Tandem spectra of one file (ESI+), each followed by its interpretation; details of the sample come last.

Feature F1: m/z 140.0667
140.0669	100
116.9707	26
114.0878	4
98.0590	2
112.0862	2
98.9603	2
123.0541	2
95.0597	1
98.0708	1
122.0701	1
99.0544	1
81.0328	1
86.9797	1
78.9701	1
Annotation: Reads as inorganic or metal-containing ion. A better scan would help confirm this. Estimated probability 0.78. Elutes at 6.8 min.

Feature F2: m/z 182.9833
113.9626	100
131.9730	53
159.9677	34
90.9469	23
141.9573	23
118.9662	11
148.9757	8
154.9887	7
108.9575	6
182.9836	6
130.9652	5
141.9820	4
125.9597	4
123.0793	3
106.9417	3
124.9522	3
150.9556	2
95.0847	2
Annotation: Reads as inorganic or metal-containing ion. Estimated probability 0.80. Elutes at 6.8 min.

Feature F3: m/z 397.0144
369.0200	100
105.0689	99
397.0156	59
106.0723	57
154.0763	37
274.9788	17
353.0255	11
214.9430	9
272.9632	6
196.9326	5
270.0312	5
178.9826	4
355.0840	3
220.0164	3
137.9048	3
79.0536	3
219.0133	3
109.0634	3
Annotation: Neutral losses: CO to 369.0200, CO2 to 353.0255. Small ions: 105.0689 C8H9+. Formula candidates: C19H14BrN2O3+ (score 0.28, explains 83%). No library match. Elutes at 6.8 min.

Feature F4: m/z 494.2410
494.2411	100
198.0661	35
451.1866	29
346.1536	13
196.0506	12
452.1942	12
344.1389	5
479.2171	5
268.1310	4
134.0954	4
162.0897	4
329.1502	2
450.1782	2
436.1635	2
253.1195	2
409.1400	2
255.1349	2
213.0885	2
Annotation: Neutral losses: C3H6 to 452.1942. Formula candidates: C29H37NO4P+ (score 0.76, explains 100%); C30H37ClNO3+ (score 0.10, explains 100%). If right, neutral C29H36NO4P, [M+H]+. Assuming C29H37NO4P+: peaks explained: 452.1942 C26H31NO4P+, 450.1782 C26H29NO4P+, 436.1635 C25H27NO4P+, 346.1536 C19H25NO3P+, 162.0897 C10H12NO+, 134.0954 C9H12N+. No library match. Elutes at 6.8 min.

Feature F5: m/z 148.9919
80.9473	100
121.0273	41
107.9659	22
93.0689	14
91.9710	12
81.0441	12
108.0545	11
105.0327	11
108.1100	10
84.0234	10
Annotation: Reads as inorganic or metal-containing ion. Estimated probability 0.80. Elutes at 6.9 min.

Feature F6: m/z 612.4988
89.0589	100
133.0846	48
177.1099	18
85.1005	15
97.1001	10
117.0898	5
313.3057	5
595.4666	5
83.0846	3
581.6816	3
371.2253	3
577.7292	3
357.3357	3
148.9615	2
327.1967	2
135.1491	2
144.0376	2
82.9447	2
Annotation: Tentatively CCCCCCCCCCCCCCCCOCCOCCOCCOCCOCCOCCOCCOCCO or a related isomer (C32H66O9, [M+NH4]+). Likely class: Organooxygen compounds. Estimated probability 0.53. Elutes at 6.9 min.
Peak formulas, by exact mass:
  117.0898 = C6H13O2+
  97.1001 = C7H13+
  85.1005 = C6H13+
Structure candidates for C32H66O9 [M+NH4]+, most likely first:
  CCCCCCCCCCCCCCCCOCCOCCOCCOCCOCCOCCOCCOCCO, p=53%
  none of these, p=47%

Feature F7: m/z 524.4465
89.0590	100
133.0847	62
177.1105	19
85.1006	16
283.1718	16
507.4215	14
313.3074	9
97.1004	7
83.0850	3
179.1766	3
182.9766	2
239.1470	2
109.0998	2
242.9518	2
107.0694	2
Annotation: Tentatively CCCCCCCCCCCCCCCCOCCOCCOCCOCCOCCOCCO or a related isomer (C28H58O7, [M+NH4]+). Estimated probability 0.56. Elutes at 7.0 min.
Peak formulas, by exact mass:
  507.4215 = C28H59O7+ (NH3 lost)
  283.1718 = C12H27O7+
  97.1004 = C7H13+
  85.1006 = C6H13+
Structure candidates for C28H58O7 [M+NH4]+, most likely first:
  CCCCCCCCCCCCCCCCOCCOCCOCCOCCOCCOCCO, p=56%
  none of these, p=44%

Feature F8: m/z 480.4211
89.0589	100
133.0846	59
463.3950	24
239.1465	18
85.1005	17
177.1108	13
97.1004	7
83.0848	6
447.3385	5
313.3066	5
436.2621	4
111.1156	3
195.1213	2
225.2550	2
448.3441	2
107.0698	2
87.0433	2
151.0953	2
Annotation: Tentatively 2-[2-[2-[2-(2-hexadecoxyethoxy)ethoxy]ethoxy]ethoxy]ethanol, CCCCCCCCCCCCCCCCOCCOCCOCCOCCOCCO or a related isomer (C26H54O6, [M+NH4]+). Likely class: Organooxygen compounds. Estimated probability 0.69. Elutes at 7.0 min.
Peak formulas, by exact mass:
  463.3950 = C26H55O6+ (NH3 lost)
  239.1465 = C10H23O6+
  97.1004 = C7H13+
  85.1005 = C6H13+
  83.0848 = C6H11+
Structure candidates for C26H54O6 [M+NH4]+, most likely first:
  2-[2-[2-[2-(2-hexadecoxyethoxy)ethoxy]ethoxy]ethoxy]ethanol, CCCCCCCCCCCCCCCCOCCOCCOCCOCCOCCO, p=69%
  none of these, p=31%

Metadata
Sample origin: Homo sapiens
Mass spectrometer: Q Exactive
Material: tooth powder
Extract: methanol-water (1:1)
Clinical group: no disease reported
Method: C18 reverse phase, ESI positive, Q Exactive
Project: phase2 1000 teeth
Repository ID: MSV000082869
